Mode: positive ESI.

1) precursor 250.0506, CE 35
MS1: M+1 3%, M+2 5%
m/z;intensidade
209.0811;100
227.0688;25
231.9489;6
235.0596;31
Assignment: Likely inorganic or metal-containing ion. A better scan would help confirm this. (p = 0.78). RT = 505 s

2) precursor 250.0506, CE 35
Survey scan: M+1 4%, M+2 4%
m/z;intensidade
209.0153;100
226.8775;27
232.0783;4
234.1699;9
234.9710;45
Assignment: Likely inorganic or metal-containing ion. A better scan would help confirm this. (p = 0.78). RT = 492 s

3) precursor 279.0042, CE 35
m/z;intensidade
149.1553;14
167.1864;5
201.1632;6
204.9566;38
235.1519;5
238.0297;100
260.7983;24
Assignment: Likely inorganic or metal-containing ion. A better scan would help confirm this. (p = 0.78). RT = 465 s

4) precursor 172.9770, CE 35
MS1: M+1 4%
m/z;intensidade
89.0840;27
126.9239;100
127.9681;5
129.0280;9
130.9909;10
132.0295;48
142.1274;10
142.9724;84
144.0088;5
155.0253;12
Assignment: Likely inorganic or metal-containing ion. A better scan would help confirm this. (p = 0.78). RT = 459 s

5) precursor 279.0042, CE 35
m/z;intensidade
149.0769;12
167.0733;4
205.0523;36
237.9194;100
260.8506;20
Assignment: Likely inorganic or metal-containing ion. A better scan would help confirm this. (p = 0.78). RT = 460 s

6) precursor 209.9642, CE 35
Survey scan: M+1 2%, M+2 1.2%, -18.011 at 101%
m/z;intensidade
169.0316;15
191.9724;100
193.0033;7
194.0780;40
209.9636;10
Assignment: Likely inorganic or metal-containing ion. A better scan would help confirm this. (p = 0.78). RT = 517 s

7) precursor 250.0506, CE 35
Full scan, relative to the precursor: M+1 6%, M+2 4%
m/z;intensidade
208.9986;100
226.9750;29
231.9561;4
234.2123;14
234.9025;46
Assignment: Likely inorganic or metal-containing ion. A better scan would help confirm this. (p = 0.78). RT = 486 s

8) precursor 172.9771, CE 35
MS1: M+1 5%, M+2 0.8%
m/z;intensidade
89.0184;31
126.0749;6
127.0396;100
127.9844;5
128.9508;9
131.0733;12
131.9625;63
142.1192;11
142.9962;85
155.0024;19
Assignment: Likely inorganic or metal-containing ion. A better scan would help confirm this. (p = 0.78). RT = 469 s

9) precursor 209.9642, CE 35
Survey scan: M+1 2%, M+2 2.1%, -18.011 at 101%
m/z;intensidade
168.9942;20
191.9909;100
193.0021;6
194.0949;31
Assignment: Likely inorganic or metal-containing ion. A better scan would help confirm this. (p = 0.78). RT = 484 s

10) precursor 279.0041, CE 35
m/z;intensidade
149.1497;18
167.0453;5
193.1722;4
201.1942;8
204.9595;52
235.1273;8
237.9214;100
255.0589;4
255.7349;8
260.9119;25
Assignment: Likely inorganic or metal-containing ion. A better scan would help confirm this. (p = 0.78). RT = 457 s

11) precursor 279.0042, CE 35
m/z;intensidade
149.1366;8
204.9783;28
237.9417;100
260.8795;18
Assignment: Likely inorganic or metal-containing ion. (p = 0.80). RT = 470 s

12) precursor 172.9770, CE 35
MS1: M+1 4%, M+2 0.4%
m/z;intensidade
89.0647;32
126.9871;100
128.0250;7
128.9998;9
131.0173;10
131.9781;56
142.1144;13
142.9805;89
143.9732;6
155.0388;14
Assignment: Likely inorganic or metal-containing ion. A better scan would help confirm this. (p = 0.78). RT = 464 s

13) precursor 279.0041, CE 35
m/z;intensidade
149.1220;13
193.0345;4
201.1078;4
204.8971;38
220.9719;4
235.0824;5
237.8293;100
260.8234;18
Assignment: Likely inorganic or metal-containing ion. A better scan would help confirm this. (p = 0.78). RT = 462 s

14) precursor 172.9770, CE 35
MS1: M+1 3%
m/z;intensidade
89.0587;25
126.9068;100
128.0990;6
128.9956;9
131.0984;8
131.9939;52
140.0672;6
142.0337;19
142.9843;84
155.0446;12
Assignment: Likely inorganic or metal-containing ion. A better scan would help confirm this. (p = 0.78). RT = 454 s

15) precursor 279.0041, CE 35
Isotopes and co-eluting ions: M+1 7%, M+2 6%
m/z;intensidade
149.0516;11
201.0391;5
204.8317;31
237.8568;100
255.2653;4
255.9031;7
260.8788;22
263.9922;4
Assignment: Likely inorganic or metal-containing ion. A better scan would help confirm this. (p = 0.78). RT = 467 s

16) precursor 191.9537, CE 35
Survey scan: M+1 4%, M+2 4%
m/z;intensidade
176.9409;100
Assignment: Likely inorganic or metal-containing ion. (p = 0.65). RT = 497 s

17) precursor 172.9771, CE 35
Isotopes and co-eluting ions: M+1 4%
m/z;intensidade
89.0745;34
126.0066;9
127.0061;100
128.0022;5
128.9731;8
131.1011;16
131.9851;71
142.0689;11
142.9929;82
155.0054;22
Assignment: Likely inorganic or metal-containing ion. A better scan would help confirm this. (p = 0.78). RT = 472 s

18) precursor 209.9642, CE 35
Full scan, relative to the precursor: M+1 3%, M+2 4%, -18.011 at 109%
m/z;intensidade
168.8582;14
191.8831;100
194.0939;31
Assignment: Likely inorganic or metal-containing ion. (p = 0.65). RT = 494 s

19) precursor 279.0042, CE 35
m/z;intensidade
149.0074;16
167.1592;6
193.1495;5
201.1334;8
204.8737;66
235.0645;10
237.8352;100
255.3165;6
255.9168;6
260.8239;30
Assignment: Likely inorganic or metal-containing ion. A better scan would help confirm this. (p = 0.78). RT = 480 s

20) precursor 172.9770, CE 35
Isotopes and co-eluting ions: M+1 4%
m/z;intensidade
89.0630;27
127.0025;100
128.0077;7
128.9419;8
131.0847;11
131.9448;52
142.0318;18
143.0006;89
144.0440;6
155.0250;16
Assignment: Likely inorganic or metal-containing ion. A better scan would help confirm this. (p = 0.78). RT = 462 s

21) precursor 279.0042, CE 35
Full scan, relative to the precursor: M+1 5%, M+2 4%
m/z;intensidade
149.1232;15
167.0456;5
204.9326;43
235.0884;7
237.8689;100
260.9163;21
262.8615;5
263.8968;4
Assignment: Likely inorganic or metal-containing ion. (p = 0.65). RT = 473 s

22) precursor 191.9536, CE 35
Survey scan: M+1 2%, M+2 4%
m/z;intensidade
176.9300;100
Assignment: Likely inorganic or metal-containing ion. (p = 0.65). RT = 479 s

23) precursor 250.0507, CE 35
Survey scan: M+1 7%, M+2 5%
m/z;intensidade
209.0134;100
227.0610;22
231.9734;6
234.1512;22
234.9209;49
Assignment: Likely inorganic or metal-containing ion. A better scan would help confirm this. (p = 0.78). RT = 489 s

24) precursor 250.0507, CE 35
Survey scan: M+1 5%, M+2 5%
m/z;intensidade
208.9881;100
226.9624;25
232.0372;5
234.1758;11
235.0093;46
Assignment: Likely inorganic or metal-containing ion. A better scan would help confirm this. (p = 0.78). RT = 481 s

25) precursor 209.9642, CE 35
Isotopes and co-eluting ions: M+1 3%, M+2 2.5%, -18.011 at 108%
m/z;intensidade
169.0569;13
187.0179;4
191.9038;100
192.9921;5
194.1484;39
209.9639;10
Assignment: Likely inorganic or metal-containing ion. A better scan would help confirm this. (p = 0.78). RT = 491 s

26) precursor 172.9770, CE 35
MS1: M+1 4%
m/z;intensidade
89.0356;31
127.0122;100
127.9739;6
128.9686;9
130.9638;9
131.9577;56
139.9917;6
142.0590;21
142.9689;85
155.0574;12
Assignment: Likely inorganic or metal-containing ion. A better scan would help confirm this. (p = 0.78). RT = 457 s

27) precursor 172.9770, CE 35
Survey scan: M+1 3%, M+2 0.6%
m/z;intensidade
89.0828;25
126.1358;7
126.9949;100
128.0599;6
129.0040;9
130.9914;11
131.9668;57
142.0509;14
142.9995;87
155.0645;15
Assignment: Likely inorganic or metal-containing ion. A better scan would help confirm this. (p = 0.78). RT = 467 s

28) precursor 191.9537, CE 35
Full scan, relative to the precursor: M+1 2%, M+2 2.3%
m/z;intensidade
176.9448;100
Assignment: Likely inorganic or metal-containing ion. (p = 0.65). RT = 481 s

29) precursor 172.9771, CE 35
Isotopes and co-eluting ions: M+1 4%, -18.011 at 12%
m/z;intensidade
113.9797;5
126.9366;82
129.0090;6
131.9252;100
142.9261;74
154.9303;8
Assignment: Likely inorganic or metal-containing ion. (p = 0.65). RT = 478 s

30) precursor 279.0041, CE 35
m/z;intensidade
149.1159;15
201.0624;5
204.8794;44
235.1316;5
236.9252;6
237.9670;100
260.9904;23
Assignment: Likely inorganic or metal-containing ion. A better scan would help confirm this. (p = 0.78). RT = 475 s

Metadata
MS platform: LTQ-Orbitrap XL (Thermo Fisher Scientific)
Sample: a blank or control run
Dataset: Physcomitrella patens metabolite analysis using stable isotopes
